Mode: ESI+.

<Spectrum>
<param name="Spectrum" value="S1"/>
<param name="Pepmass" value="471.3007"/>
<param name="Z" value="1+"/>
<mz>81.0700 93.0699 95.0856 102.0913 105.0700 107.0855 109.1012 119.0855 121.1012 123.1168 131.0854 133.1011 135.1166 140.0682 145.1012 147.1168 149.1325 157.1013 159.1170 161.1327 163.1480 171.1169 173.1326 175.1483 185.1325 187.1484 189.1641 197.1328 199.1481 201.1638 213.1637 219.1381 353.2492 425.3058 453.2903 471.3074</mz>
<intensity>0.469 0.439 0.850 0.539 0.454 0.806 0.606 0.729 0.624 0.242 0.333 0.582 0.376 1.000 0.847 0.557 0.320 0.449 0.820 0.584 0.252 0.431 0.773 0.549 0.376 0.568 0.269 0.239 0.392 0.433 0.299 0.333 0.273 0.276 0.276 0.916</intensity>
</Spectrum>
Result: Mass differences fit H2O to 453.2903. Small ions: 173.1326 C13H17+, 171.1169 C13H15+, 163.1480 C12H19+, 161.1327 C12H17+, 159.1170 C12H15+, 157.1013 C12H13+, 149.1325 C11H17+, 147.1168 C11H15+, 145.1012 C11H13+, 135.1166 C10H15+, 133.1011 C10H13+, 131.0854 C10H11+, 123.1168 C9H15+, 121.1012 C9H13+, 119.0855 C9H11+, 109.1012 C8H13+, 107.0855 C8H11+, 105.0700 C8H9+, 95.0856 C7H11+, 93.0699 C7H9+, 81.0700 C6H9+. It comes off at 228 s.

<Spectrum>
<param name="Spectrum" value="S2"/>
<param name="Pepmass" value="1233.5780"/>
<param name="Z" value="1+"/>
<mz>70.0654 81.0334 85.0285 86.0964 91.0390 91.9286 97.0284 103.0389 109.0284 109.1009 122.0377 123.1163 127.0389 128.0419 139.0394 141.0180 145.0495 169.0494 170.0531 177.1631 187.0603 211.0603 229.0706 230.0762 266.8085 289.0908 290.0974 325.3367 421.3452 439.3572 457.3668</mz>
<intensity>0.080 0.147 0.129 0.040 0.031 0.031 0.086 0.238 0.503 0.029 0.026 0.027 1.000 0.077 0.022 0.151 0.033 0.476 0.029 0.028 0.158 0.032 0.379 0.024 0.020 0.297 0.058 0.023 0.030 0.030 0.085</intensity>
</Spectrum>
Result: Small ions: 103.0389 C4H7O3+, 85.0285 C4H5O2+, 70.0654 C4H8N+. It comes off at 226 s.

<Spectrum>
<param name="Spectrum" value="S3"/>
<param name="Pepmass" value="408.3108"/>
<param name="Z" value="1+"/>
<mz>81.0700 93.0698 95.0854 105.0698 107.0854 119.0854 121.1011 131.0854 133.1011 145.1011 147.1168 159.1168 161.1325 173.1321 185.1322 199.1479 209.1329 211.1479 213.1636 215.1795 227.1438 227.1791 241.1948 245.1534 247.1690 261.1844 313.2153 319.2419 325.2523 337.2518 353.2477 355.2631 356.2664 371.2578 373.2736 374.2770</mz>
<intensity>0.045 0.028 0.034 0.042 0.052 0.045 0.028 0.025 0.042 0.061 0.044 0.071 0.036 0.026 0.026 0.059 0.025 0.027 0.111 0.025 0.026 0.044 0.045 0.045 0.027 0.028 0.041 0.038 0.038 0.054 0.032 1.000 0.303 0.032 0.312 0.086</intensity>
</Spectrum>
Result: [M+NH4]+ of C24H38O4; a weak lead is 7alpha-hydroxy-3-oxo-5beta-cholan-24-oate, CC(CCC(=O)O)C1CCC2C3C(O)CC4CC(=O)CCC4(C)C3CCC12C or something close to it. Likely class: Steroids and steroid derivatives. Confidence 0.69. It comes off at 222 s.
Fragment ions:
  81.0700 C6H9+
  105.0698 C8H9+
  107.0854 C8H11+
  119.0854 C9H11+
  133.1011 C10H13+
  145.1011 C11H13+
  147.1168 C11H15+
  159.1168 C12H15+
  199.1479 C15H19+
  213.1636 C16H21+
  313.2153 C21H29O2+ (C3H13NO2 lost)
  337.2518 C24H33O+ (H9NO3 lost)
  355.2631 C24H35O2+ (2 H2O + NH3 lost)
  373.2736 C24H37O3+ (H2O + NH3 lost)
Structure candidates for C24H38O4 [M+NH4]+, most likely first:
  Apocholic acid, CC(CCC(=O)O)C1CCC2=C3CCC4CC(O)CCC4(C)C3CC(O)C21C (0.30)
  7alpha-hydroxy-3-oxo-5beta-cholan-24-oate, CC(CCC(=O)O)C1CCC2C3C(O)CC4CC(=O)CCC4(C)C3CCC12C (0.12)
  not listed (0.58)

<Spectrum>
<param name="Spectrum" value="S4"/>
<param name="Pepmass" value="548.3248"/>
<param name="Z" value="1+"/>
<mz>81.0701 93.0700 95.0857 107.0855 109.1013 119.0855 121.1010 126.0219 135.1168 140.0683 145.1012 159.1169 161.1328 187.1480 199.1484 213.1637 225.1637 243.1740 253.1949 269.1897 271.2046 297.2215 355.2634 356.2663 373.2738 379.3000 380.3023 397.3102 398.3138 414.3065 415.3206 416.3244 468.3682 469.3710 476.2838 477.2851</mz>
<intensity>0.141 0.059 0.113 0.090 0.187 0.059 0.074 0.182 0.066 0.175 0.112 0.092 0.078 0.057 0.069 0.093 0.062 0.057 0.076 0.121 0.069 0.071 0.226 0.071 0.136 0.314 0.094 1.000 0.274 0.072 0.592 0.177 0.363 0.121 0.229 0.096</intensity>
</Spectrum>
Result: Tentative composition C27H50NO8S+. It comes off at 225 s.

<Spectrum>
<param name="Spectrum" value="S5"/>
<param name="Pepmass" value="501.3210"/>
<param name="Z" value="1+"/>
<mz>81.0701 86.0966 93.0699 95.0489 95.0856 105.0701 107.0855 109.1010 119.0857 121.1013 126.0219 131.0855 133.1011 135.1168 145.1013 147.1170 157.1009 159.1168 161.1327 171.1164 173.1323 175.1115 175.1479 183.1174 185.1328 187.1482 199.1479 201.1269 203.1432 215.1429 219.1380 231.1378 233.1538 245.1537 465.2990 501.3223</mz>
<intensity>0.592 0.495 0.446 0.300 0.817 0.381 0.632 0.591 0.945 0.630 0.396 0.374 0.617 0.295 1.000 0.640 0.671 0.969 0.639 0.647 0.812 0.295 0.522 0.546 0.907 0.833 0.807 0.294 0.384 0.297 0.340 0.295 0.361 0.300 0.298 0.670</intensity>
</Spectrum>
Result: Mass differences fit 2 H2O to 465.2990. Small ions: 173.1323 C13H17+, 171.1164 C13H15+, 161.1327 C12H17+, 159.1168 C12H15+, 157.1009 C12H13+, 147.1170 C11H15+, 145.1013 C11H13+, 135.1168 C10H15+, 133.1011 C10H13+, 131.0855 C10H11+, 121.1013 C9H13+, 119.0857 C9H11+, 109.1010 C8H13+, 107.0855 C8H11+, 105.0701 C8H9+, 95.0856 C7H11+, 93.0699 C7H9+, 86.0966 C5H12N+, 81.0701 C6H9+. Possible markers: 86.0966 (leucine or isoleucine immonium). It comes off at 228 s.

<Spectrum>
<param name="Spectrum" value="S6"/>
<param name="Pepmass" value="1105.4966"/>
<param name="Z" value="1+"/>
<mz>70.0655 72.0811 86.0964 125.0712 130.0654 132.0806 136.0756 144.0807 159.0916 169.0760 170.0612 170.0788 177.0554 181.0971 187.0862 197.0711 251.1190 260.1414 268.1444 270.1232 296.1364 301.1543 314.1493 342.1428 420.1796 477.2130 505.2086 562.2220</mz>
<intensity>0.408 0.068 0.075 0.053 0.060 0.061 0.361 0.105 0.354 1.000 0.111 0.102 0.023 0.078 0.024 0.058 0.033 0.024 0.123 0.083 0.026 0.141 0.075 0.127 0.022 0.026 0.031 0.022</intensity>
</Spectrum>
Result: Small ions: 159.0916 C10H11N2+, 144.0807 C10H10N+, 132.0806 C9H10N+, 130.0654 C9H8N+, 125.0712 C6H9N2O+, 86.0964 C5H12N+, 72.0811 C4H10N+, 70.0655 C4H8N+. Possible markers: 159.0916 (tryptophan immonium), 70.0655 (proline immonium). It comes off at 219 s.

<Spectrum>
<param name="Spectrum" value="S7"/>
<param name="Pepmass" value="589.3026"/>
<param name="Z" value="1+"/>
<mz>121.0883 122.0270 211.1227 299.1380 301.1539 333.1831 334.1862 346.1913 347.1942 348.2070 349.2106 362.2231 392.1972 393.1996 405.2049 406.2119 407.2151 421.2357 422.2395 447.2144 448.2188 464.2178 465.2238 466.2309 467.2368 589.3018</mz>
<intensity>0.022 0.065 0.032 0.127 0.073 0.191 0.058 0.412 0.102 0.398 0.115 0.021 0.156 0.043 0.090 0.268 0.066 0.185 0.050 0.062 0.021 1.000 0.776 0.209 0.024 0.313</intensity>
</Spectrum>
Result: Ion C33H41N4O6+, likely [M+H]+ of C33H40N4O6; structure open. Likely class: Tetrapyrroles and derivatives. Confidence 0.83. It comes off at 223 s.
Fragment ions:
  299.1380 C17H19N2O3+
  301.1539 C17H21N2O3+
  346.1913 C22H24N3O+
  348.2070 C22H26N3O+
  392.1972 C23H26N3O3+
  405.2049 C26H29O4+
  406.2119 C24H28N3O3+
  447.2144 C28H31O5+
  464.2178 C26H30N3O5+
  465.2238 C26H31N3O5+•
  466.2309 C26H32N3O5+
  589.3018 C33H41N4O6+ precursor
Structure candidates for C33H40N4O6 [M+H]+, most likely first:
  CC=C1C(=CC2=NC(=Cc3[nH]c(CC4NC(=O)C(CC)=C4C)c(C)c3CCC(=O)O)C(CCC(=O)O)=C2C)NC(=O)C1C (in silico) (0.10)
  not listed (0.90)

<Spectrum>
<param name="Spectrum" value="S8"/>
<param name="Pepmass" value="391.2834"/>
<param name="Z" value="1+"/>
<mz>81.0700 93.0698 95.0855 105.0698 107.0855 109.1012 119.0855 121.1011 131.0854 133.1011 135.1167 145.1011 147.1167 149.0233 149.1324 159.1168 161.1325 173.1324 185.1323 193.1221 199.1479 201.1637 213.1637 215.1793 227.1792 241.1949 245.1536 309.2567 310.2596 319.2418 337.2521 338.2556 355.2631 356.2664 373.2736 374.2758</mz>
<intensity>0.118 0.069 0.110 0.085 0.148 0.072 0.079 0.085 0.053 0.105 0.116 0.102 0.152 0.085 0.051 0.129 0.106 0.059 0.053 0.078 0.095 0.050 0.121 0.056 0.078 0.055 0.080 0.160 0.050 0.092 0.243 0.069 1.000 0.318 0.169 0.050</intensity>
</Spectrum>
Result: [M+H]+ of C24H38O4; probably 12-Ketolithocholic acid, CC(CCC(=O)O)C1CCC2C3CCC4CC(O)CCC4(C)C3CC(=O)C12C or a near isomer. Likely class: Steroids and steroid derivatives. Confidence 0.81. It comes off at 220 s.
Fragment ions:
  81.0700 C6H9+
  93.0698 C7H9+
  95.0855 C7H11+
  105.0698 C8H9+
  107.0855 C8H11+
  109.1012 C8H13+
  119.0855 C9H11+
  121.1011 C9H13+
  131.0854 C10H11+
  133.1011 C10H13+
  135.1167 C10H15+
  145.1011 C11H13+
  147.1167 C11H15+
  149.0233 C8H5O3+
  149.1324 C11H17+
  159.1168 C12H15+
  161.1325 C12H17+
  173.1324 C13H17+
  185.1323 C14H17+
  193.1221 C12H17O2+
  199.1479 C15H19+
  201.1637 C15H21+
  213.1637 C16H21+
  215.1793 C16H23+
  227.1792 C17H23+
  241.1949 C18H25+
  245.1536 C16H21O2+
  309.2567 C23H33+ (CH6O4 lost)
  319.2418 C24H31+ (H8O4 lost)
  337.2521 C24H33O+ (3 H2O lost)
  355.2631 C24H35O2+ (2 H2O lost)
  373.2736 C24H37O3+ (H2O lost)
Structure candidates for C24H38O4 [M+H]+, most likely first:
  12-Ketolithocholic acid, CC(CCC(=O)O)C1CCC2C3CCC4CC(O)CCC4(C)C3CC(=O)C12C (0.29)
  CC(CCC(=O)O)C1CCC2C3CCC4CCCCC4(C)C3C(=O)C(O)C12C (0.07)
  3beta-Hydroxy-11-oxo-5beta-cholan-24-oic Acid, CC(CCC(=O)O)C1CCC2C3CCC4CC(O)CCC4(C)C3C(=O)CC12C (0.04)
  3a,7k-chenodeoxy-cholic-acid, CC(CCC(=O)O)C1CCC2C3C(=O)CC4CC(O)CCC4(C)C3CCC12C (0.04)
  7beta-Hydroxy-12-oxo-5beta-cholan-24-oic Acid, CC(CCC(=O)O)C1CCC2C3C(O)CC4CCCCC4(C)C3CC(=O)C12C (0.04)
  not listed (0.52)

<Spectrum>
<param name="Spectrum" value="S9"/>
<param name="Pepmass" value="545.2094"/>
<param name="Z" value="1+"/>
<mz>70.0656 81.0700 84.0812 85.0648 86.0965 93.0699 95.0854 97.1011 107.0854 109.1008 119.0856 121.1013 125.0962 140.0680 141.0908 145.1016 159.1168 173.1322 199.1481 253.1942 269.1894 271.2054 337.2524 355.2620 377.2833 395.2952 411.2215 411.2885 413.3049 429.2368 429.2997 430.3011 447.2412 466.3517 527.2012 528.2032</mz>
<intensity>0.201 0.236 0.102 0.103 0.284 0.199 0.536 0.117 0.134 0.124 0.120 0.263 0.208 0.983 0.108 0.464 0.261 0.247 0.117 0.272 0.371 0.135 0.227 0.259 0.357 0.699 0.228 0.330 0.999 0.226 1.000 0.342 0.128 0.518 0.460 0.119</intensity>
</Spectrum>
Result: Mass differences fit H2O to 527.2012. Small ions: 173.1322 C13H17+, 159.1168 C12H15+, 145.1016 C11H13+, 125.0962 C8H13O+, 121.1013 C9H13+, 119.0856 C9H11+, 109.1008 C8H13+, 107.0854 C8H11+, 97.1011 C7H13+, 95.0854 C7H11+, 93.0699 C7H9+, 86.0965 C5H12N+, 84.0812 C5H10N+, 81.0700 C6H9+, 70.0656 C4H8N+. Possible markers: 86.0965 (leucine or isoleucine immonium), 70.0656 (proline immonium). It comes off at 224 s.

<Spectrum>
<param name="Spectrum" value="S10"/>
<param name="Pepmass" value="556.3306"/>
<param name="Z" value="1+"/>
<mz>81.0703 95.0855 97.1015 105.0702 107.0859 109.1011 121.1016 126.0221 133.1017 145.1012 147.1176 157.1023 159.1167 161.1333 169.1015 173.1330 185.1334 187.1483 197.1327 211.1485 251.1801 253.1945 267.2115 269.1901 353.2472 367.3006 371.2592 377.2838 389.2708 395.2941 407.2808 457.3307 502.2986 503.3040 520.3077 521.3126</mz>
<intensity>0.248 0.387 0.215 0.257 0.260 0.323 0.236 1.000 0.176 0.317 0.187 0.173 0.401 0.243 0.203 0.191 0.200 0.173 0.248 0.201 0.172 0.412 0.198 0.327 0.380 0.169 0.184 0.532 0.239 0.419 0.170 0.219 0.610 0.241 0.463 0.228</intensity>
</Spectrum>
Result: Ion C29H50NO7S+, likely [M+H]+ of C29H49NO7S; structure open. Likely class: Steroids and steroid derivatives. Confidence 0.83. It comes off at 227 s.
Fragment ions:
  81.0703 C6H9+
  95.0855 C7H11+
  97.1015 C7H13+
  105.0702 C8H9+
  107.0859 C8H11+
  109.1011 C8H13+
  121.1016 C9H13+
  126.0221 C2H8NO3S+
  133.1017 C10H13+
  145.1012 C11H13+
  147.1176 C11H15+
  159.1167 C12H15+
  161.1333 C12H17+
  169.1015 C13H13+
  173.1330 C13H17+
  185.1334 C14H17+
  187.1483 C14H19+
  197.1327 C15H17+
  211.1485 C16H19+
  251.1801 C19H23+
  253.1945 C19H25+
  267.2115 C20H27+
  269.1901 C19H25O+
  367.3006 C26H39O+
  377.2838 C27H37O+
  395.2941 C27H39O2+
  457.3307 C29H45O4+ (H5NO3S lost)
  502.2986 C29H44NO4S+ (3 H2O lost)
  520.3077 C29H46NO5S+ (2 H2O lost)

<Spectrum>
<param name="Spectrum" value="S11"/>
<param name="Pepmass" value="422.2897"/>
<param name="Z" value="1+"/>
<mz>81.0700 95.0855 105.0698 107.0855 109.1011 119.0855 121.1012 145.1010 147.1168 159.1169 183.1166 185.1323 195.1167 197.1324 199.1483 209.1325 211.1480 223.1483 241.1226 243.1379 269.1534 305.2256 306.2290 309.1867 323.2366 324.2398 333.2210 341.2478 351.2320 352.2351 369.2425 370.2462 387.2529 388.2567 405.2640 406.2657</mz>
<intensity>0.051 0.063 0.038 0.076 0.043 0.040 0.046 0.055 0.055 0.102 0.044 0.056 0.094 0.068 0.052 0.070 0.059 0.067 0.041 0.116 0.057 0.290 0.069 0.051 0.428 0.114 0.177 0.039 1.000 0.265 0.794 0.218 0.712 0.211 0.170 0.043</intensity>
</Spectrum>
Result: [M+NH4]+ of C24H36O5; a weak lead is 3a-7,12-diketo-cholanic-acid, CC(CCC(=O)O)C1CCC2C3C(=O)CC4CC(O)CCC4(C)C3CC(=O)C12C or something close to it. Likely class: Steroids and steroid derivatives. Confidence 0.65. It comes off at 226 s.
Fragment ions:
  81.0700 C6H9+
  95.0855 C7H11+
  107.0855 C8H11+
  109.1011 C8H13+
  119.0855 C9H11+
  121.1012 C9H13+
  145.1010 C11H13+
  147.1168 C11H15+
  159.1169 C12H15+
  183.1166 C14H15+
  185.1323 C14H17+
  195.1167 C15H15+
  197.1324 C15H17+
  199.1483 C15H19+
  209.1325 C16H17+
  211.1480 C16H19+
  223.1483 C17H19+
  305.2256 C23H29+
  309.1867 C21H25O2+
  323.2366 C23H31O+ (CH9NO4 lost)
  333.2210 C24H29O+ (H11NO4 lost)
  351.2320 C24H31O2+ (H9NO3 lost)
  369.2425 C24H33O3+ (2 H2O + NH3 lost)
  387.2529 C24H35O4+ (H2O + NH3 lost)
  405.2640 C24H37O5+ (NH3 lost)
Structure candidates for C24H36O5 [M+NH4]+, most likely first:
  3a-7,12-diketo-cholanic-acid, CC(CCC(=O)O)C1CCC2C3C(=O)CC4CC(O)CCC4(C)C3CC(=O)C12C (0.34)
  3alpha-Hydroxy-1,7-dioxo-5beta-cholan-24-oic Acid, CC(CCC(=O)O)C1CCC2C3C(=O)CC4CC(O)CC(=O)C4(C)C3CCC12C (0.05)
  CC(CCC(=O)O)C1CCC2C3CC(=O)C4CC(=O)CCC4(C)C3CC(O)C12C (0.03)
  not listed (0.58)

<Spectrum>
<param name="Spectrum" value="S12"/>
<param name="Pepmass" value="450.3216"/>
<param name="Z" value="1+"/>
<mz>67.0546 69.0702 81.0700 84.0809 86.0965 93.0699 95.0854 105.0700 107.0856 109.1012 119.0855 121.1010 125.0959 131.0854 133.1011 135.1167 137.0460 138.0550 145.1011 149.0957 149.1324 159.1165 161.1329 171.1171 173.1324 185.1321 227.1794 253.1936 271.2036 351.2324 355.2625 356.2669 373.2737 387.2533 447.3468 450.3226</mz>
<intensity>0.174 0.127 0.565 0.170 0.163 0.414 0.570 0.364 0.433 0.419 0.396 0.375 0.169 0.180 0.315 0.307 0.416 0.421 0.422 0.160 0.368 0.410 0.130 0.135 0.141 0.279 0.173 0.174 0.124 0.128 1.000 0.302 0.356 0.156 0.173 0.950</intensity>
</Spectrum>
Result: Tentative composition C26H44NO5+. Confidence 0.50. It comes off at 225 s.
Fragment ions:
  67.0546 C5H7+
  69.0702 C5H9+
  81.0700 C6H9+
  93.0699 C7H9+
  95.0854 C7H11+
  105.0700 C8H9+
  107.0856 C8H11+
  109.1012 C8H13+
  119.0855 C9H11+
  121.1010 C9H13+
  125.0959 C8H13O+
  131.0854 C10H11+
  133.1011 C10H13+
  135.1167 C10H15+
  145.1011 C11H13+
  149.0957 C10H13O+
  149.1324 C11H17+
  159.1165 C12H15+
  161.1329 C12H17+
  171.1171 C13H15+
  173.1324 C13H17+
  185.1321 C14H17+
  227.1794 C17H23+
  351.2324 C24H31O2+ (C2H13NO3 lost)
  355.2625 C24H35O2+ (C2H9NO3 lost)
  373.2737 C24H37O3+ (C2H7NO2 lost)
  387.2533 C24H35O4+ (C2H9NO lost)
  450.3226 C26H44NO5+ precursor

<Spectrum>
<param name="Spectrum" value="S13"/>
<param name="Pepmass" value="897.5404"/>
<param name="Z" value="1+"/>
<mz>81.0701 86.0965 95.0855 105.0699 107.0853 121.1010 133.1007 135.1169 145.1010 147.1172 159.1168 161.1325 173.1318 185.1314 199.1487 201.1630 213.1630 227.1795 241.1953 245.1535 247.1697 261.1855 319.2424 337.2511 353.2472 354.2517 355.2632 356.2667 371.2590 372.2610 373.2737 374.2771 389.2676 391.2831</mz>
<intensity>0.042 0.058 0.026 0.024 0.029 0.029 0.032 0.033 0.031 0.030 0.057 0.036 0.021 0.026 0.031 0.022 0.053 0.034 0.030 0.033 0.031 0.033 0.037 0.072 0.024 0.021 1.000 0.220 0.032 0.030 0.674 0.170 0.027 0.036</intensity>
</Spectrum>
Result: Tentative composition C48H78N2NaO12+. This ion alone may not settle the call. Confidence 0.57. It comes off at 224 s.
Fragment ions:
  81.0701 C6H9+
  86.0965 C5H12N+
  159.1168 C12H15+
  213.1630 C16H21+
  355.2632 C24H35O2+
  373.2737 C24H37O3+

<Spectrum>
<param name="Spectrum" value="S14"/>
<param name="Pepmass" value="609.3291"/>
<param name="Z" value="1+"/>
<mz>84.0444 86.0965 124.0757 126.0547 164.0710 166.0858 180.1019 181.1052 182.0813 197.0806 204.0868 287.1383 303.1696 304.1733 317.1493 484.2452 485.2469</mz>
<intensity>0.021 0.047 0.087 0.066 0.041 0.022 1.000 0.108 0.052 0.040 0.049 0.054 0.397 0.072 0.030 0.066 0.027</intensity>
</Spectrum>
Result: Ion C33H45N4O7+, likely [M+H]+ of C33H44N4O7; structure open. Likely class: Tetrapyrroles and derivatives. Confidence 0.86. It comes off at 218 s.
Fragment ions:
  86.0965 C5H12N+
  124.0757 C7H10NO+
  126.0547 C6H8NO2+
  164.0710 C9H10NO2+
  180.1019 C10H14NO2+
  182.0813 C9H12NO3+
  197.0806 C10H13O4+
  204.0868 C8H14NO5+
  287.1383 C16H19N2O3+
  303.1696 C17H23N2O3+
  484.2452 C26H34N3O6+
Structure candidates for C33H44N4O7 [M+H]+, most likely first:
  CCC1=C(C)C(Cc2[nH]c(Cc3[nH]c(CC4NC(=O)C(C)=C4CCO)c(C)c3CCC(=O)O)c(CCC(=O)O)c2C)NC1=O (0.30)
  CC=C1C(=O)NC(Cc2[nH]c(Cc3[nH]c(=CC4NC(=O)C(C)C4CC)c(=CO)c3CCC(=O)O)c(CCC(=O)O)c2C)C1C (0.04)
  CCC1C(=O)NC(Cc2[nH]c(Cc3[nH]c(C=C4NC(=O)C(C)C4CC)c(C)c3CCC(=O)O)c(CCC(=O)O)c2C)C1=CO (0.04)
  not listed (0.62)

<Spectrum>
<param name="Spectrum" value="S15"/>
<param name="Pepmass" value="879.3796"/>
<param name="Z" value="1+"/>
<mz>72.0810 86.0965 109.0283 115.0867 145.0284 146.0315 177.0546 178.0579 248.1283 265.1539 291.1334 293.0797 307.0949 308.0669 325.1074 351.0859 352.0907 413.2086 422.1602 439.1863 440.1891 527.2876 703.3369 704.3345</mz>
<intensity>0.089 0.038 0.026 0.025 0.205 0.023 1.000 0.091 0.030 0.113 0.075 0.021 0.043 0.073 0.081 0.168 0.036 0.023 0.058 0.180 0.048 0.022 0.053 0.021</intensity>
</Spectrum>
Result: Ion C48H55N4O12+, likely [M+H]+ of C48H54N4O12; structure open. Confidence 0.89. It comes off at 229 s.
Fragment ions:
  72.0810 C4H10N+
  145.0284 C9H5O2+
  177.0546 C10H9O3+
  265.1539 C14H21N2O3+
  291.1334 C15H19N2O4+
  308.0669 C16H10N3O4+
  422.1602 C24H24NO6+
  439.1863 C24H27N2O6+

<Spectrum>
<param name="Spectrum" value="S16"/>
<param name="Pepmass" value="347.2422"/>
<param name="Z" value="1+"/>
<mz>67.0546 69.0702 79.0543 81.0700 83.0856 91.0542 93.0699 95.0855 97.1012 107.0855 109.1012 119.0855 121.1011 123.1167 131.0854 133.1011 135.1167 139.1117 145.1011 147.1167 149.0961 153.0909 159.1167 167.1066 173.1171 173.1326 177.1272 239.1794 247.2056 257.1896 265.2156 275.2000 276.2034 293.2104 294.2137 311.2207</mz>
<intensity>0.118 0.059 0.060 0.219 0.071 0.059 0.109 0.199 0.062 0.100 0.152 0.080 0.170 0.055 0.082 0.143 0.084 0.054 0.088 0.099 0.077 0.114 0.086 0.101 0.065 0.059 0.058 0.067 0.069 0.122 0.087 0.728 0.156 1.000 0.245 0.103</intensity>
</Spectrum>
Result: Ion C18H35O6+, likely [M+H]+ of C18H34O6; structure open. Likely class: Fatty Acyls. Confidence 1.00. It comes off at 220 s.
Fragment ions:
  67.0546 C5H7+
  69.0702 C5H9+
  79.0543 C6H7+
  81.0700 C6H9+
  83.0856 C6H11+
  91.0542 C7H7+
  93.0699 C7H9+
  95.0855 C7H11+
  97.1012 C7H13+
  107.0855 C8H11+
  109.1012 C8H13+
  119.0855 C9H11+
  121.1011 C9H13+
  123.1167 C9H15+
  131.0854 C10H11+
  133.1011 C10H13+
  135.1167 C10H15+
  139.1117 C9H15O+
  145.1011 C11H13+
  147.1167 C11H15+
  149.0961 C10H13O+
  153.0909 C9H13O2+
  159.1167 C12H15+
  167.1066 C10H15O2+
  173.1171 C9H17O3+
  173.1326 C13H17+
  177.1272 C12H17O+
  247.2056 C17H27O+
  257.1896 C18H25O+ (H10O5 lost)
  265.2156 C17H29O2+ (CH6O4 lost)
  275.2000 C18H27O2+ (H8O4 lost)
  293.2104 C18H29O3+ (3 H2O lost)
  311.2207 C18H31O4+ (2 H2O lost)
Structure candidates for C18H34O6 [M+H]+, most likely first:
  Phloionic acid, O=C(O)CCCCCCCC(O)C(O)CCCCCCCC(=O)O (0.30)
  not listed (0.70)

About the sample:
Organism: Mus musculus
Instrument: Q Exactive
Preparation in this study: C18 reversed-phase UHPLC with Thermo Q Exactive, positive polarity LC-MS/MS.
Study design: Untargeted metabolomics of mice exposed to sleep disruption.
Treatment: sleep disruption (group not specified)
Method: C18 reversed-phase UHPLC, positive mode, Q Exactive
Strain: C57BL/6N
Study: ONR MouseStudy
Keywords: Sleep disruption
